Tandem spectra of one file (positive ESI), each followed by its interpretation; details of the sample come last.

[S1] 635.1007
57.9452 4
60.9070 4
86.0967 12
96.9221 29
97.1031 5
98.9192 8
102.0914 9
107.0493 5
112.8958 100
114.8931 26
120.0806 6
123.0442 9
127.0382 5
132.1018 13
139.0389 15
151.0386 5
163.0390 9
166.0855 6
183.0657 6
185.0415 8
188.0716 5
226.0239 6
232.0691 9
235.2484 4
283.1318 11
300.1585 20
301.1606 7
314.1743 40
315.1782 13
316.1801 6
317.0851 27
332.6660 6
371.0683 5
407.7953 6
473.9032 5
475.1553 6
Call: Small ions: 139.0389 C7H7O3+, 132.1018 C6H14NO2+, 123.0442 C7H7O2+, 120.0806 C8H10N+, 102.0914 C5H12NO+, 86.0967 C5H12N+. It comes off at 1.4 min.

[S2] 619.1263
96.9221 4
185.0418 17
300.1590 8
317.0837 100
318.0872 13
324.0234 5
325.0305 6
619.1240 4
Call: [M+Na]+ of C26H28O16; a weak lead is Quercetin 3-sambubioside, O=c1c(OC2OC(CO)C(O)C(O)C2OC2OCC(O)C(O)C2O)c(-c2ccc(O)c(O)c2)oc2cc(O)cc(O)c12 or something close to it. Class: Flavonoids. It comes off at 1.4 min.
Possible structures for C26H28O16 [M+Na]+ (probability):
- Quercetin 3-sambubioside, O=c1c(OC2OC(CO)C(O)C(O)C2OC2OCC(O)C(O)C2O)c(-c2ccc(O)c(O)c2)oc2cc(O)cc(O)c12, p=29%
- Quercetin-3-O-vicianoside, O=c1c(OC2OC(COC3OCC(O)C(O)C3O)C(O)C(O)C2O)c(-c2ccc(O)c(O)c2)oc2cc(O)cc(O)c12, p=5%
- none of these, p=66%

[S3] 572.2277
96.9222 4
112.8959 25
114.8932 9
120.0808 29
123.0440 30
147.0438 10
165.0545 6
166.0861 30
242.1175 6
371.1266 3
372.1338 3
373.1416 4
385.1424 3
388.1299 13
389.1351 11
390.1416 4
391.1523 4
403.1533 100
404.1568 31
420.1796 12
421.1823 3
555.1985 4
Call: Small ions: 123.0440 C7H7O2+, 120.0808 C8H10N+. Possible markers: 120.0808 (phenylalanine immonium). Tentative formulas, best first: C25H38N3O10S+ (83% of fragment height). It comes off at 1.4 min.

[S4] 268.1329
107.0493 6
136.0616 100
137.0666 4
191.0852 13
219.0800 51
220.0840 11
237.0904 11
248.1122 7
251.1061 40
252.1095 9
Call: Precursor loses NH3 to 251.1061, CH5N to 237.0904. Ion formula C17H18NO2+; adduct and structure open. It comes off at 1.4 min.

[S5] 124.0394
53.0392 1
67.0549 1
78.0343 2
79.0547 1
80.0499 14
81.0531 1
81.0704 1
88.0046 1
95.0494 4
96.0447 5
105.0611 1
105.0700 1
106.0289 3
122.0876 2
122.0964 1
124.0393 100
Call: Precursor loses H2O to 106.0289, CO to 96.0447, CO2 to 80.0499, CH2O2 to 78.0343. Likely nicotinic acid, O=C(O)c1cccnc1 (C6H5NO2, [M+H]+). It comes off at 1.4 min.
Possible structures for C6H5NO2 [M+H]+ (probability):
- nicotinic acid, O=C(O)c1cccnc1, p=88%
- none of these, p=12%

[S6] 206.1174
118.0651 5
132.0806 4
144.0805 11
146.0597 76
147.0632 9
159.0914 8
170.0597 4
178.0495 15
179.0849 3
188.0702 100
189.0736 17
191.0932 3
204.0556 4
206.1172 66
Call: Best ion formula, uncertain: C12H16NO2+. It comes off at 1.4 min.

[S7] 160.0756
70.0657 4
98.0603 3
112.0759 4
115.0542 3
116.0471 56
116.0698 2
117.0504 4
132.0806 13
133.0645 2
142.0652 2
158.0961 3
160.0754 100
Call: Precursor loses CO to 132.0806. Ion formula C10H10NO+; adduct and structure open. It comes off at 1.4 min.

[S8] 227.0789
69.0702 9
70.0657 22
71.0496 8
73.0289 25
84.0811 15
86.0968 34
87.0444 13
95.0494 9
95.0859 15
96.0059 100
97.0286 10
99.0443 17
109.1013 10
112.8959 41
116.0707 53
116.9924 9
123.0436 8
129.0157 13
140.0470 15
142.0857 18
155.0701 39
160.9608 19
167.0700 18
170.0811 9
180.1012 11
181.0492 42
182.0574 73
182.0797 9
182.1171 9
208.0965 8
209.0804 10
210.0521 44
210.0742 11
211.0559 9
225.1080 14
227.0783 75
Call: Precursor loses NH3 to 210.0521, CH3NO to 182.0574. C11H12N2NaO2+; most likely C11H12N2O2 as [M+Na]+. No structure assigned. It comes off at 1.4 min.
Possible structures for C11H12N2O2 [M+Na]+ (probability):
- Tryptophan, NC(Cc1c[nH]c2ccccc12)C(=O)O, p=34%
- Isotryptophan, NC(Cc1cc2ccccc2[nH]1)C(=O)O, p=6%
- none of these, p=60%

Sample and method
Organism or sample type: Nelumbo nucifera
MS platform: Q Exactive
Study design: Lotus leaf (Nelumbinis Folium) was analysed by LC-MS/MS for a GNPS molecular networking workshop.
Material: leaf
Method: Q Exactive
Study: Workshop molecular network
Accession: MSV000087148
